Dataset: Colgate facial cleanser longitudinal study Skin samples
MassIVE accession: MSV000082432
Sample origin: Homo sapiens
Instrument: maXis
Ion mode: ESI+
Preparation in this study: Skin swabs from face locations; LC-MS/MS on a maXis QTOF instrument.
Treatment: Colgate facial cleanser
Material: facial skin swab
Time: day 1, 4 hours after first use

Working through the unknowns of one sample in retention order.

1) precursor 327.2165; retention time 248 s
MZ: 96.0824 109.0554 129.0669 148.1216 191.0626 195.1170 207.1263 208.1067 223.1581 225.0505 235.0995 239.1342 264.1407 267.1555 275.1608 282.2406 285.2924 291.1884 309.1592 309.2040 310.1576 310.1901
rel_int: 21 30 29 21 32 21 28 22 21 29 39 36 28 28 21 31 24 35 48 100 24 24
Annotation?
Ion formula probably C18H31O5+. Another ion of the same compound would help confirm this. Some main peaks are unassigned, so the spectrum may be mixed.

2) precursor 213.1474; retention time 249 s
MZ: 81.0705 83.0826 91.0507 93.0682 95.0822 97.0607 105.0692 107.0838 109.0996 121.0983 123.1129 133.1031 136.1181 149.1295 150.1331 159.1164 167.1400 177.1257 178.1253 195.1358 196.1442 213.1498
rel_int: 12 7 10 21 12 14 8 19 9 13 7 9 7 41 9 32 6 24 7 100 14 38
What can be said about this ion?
Losses from the precursor: H2O to 195.1358, 2 H2O to 177.1257, 3 H2O to 159.1164. Ion formula C12H21O3+; adduct and structure open. This scan alone may not settle the call.

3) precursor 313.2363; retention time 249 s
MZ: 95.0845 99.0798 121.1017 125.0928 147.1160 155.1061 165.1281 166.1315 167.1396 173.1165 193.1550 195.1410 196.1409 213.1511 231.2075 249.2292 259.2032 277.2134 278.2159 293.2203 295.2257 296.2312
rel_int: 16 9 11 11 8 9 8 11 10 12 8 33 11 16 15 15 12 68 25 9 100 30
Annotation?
Losses from the precursor: H2O to 295.2257, 3 H2O to 259.2032. Ion formula probably C18H33O4+. This scan alone may not settle the call.
